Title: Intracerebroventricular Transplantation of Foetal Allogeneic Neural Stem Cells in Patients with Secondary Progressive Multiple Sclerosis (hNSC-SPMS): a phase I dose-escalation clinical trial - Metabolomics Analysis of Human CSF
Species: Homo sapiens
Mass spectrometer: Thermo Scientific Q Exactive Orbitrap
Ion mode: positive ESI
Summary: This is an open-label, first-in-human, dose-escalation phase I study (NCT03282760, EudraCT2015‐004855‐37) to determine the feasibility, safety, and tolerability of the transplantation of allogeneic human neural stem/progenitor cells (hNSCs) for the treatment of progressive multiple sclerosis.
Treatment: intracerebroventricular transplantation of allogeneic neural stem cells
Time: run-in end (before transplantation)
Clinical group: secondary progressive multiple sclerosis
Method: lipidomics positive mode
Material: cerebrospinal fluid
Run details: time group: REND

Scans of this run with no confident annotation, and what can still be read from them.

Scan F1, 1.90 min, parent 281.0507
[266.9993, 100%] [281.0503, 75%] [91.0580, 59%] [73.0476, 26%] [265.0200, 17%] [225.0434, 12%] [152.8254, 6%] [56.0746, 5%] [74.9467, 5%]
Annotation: Reads as siloxane background ion. (p = 0.95)

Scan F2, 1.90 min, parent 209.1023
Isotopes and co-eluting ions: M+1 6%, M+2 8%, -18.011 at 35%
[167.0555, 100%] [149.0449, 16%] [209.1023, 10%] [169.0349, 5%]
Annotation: Tentative composition C8H17O6+. (p = 0.56).
Fragment ions: 209.1023 C8H17O6+ precursor; 167.0555 C5H11O6+ (loss of C3H6); 149.0449 C5H9O5+ (loss of C3H8O)
Candidates for C8H16O6 [M+H]+, with the chance of each: propan-2-yl (2S,3R,4R)-2,3,4,5-tetrahydroxypentanoate, CC(C)OC(=O)C(O)C(O)C(O)CO (19%); other (81%)

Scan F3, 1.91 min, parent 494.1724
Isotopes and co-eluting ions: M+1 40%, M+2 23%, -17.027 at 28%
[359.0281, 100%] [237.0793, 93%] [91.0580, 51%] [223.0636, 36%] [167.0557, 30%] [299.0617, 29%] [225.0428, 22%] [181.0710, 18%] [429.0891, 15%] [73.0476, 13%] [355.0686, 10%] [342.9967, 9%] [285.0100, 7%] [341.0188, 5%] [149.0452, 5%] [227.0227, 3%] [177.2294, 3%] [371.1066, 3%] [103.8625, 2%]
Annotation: Reads as siloxane background ion. (p = 0.95)

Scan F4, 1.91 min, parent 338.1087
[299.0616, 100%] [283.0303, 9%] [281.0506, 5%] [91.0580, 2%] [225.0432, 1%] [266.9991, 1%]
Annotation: Reads as siloxane background ion. (p = 0.95)

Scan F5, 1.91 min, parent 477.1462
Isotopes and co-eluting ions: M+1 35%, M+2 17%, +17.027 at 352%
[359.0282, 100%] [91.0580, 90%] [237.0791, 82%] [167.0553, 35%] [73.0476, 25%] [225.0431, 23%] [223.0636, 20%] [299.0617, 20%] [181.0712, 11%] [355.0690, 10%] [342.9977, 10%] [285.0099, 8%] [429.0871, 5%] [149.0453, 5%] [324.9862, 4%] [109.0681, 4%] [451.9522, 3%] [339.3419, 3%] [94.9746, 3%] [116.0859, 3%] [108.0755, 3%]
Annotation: Reads as siloxane background ion. (p = 0.95)

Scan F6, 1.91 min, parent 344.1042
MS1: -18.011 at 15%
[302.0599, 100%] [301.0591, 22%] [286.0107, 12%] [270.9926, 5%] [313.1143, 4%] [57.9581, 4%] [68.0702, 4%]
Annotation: Mass differences fit C3H6 to 302.0599. Candidate ion formulas, none certain: C18H19NO4P+, score 0.10.

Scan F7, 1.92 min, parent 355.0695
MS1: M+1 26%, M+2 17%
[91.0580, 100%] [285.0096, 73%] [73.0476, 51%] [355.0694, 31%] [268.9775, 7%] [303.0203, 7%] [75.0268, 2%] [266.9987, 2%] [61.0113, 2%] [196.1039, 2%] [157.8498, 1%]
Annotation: Reads as siloxane background ion. (p = 0.95)

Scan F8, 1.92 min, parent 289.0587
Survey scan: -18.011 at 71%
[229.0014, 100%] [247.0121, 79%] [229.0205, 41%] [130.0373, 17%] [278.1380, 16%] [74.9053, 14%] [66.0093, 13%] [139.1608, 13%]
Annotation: Tentative composition C11H14ClN2O5+. A better scan would help confirm this. (p = 0.79).
Fragment ions: 247.0121 C8H8ClN2O5+ (loss of C3H6); 229.0014 C8H6ClN2O4+ (loss of C3H8O); 66.0093 C4H2O+•

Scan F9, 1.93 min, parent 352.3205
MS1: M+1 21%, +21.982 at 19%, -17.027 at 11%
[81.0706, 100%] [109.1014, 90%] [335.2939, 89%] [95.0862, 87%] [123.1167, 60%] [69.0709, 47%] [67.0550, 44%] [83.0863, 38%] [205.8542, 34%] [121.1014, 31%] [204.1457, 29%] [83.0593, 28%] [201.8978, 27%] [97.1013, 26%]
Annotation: Composition C22H42NO2+; not identified further. A better scan would help confirm this. (p = 0.93).
Fragment ions: 335.2939 C22H39O2+ (loss of NH3); 123.1167 C9H15+; 121.1014 C9H13+; 109.1014 C8H13+; 97.1013 C7H13+; 95.0862 C7H11+; 83.0863 C6H11+; 81.0706 C6H9+; 69.0709 C5H9+; 67.0550 C5H7+

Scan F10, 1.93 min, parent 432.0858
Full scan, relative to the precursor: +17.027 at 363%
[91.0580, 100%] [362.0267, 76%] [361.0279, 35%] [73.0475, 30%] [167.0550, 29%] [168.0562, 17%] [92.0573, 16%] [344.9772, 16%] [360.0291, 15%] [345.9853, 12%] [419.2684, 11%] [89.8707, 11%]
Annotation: Candidate ion formulas, none certain: C19H18N3O7S+, score 0.36.

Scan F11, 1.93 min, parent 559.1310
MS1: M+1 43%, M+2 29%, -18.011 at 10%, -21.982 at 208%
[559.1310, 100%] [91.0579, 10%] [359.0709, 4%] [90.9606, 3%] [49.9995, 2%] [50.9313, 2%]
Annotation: Candidate ion formulas, none certain: C31H24N2NaO5S+, score 0.34.

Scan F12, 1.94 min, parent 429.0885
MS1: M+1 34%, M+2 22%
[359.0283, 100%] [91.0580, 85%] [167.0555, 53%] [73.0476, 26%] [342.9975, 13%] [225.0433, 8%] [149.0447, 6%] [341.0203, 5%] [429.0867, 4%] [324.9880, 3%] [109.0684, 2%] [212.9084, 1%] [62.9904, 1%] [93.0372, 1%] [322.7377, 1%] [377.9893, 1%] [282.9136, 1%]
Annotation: Reads as siloxane background ion. (p = 0.95)

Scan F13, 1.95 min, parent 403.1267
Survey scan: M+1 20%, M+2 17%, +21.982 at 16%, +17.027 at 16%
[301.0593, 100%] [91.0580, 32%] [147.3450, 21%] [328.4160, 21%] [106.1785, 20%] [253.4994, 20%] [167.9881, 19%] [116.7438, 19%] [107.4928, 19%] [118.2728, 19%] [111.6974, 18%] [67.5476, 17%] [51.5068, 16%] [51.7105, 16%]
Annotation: Tentative composition C21H20N2NaO5+. A better scan would help confirm this. Some main peaks are unassigned, so the spectrum may be mixed.

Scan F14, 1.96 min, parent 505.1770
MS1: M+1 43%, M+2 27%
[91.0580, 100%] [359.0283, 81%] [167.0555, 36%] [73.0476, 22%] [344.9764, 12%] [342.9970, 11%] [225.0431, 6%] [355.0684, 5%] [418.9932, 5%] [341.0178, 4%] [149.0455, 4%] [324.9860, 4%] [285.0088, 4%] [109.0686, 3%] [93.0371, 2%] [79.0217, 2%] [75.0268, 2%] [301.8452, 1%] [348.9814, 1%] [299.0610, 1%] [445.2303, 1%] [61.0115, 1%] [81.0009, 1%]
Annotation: Reads as siloxane background ion. (p = 0.95)

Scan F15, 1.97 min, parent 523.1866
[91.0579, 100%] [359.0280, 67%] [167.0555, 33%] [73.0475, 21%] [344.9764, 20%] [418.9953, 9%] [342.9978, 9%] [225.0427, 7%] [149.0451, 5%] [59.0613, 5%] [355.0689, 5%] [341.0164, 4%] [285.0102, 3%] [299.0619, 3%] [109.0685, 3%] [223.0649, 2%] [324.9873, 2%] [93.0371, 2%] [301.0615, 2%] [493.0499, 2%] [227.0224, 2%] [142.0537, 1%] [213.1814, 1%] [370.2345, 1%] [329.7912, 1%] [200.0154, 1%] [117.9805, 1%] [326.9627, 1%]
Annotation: Reads as siloxane background ion. (p = 0.95) The spectrum may be mixed.

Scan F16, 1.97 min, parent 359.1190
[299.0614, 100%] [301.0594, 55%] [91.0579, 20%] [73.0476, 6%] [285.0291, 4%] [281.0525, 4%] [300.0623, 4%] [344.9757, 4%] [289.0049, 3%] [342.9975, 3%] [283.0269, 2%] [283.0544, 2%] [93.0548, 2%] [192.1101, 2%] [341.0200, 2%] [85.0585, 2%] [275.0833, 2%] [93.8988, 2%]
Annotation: Reads as siloxane background ion. (p = 0.95) The spectrum may be mixed.
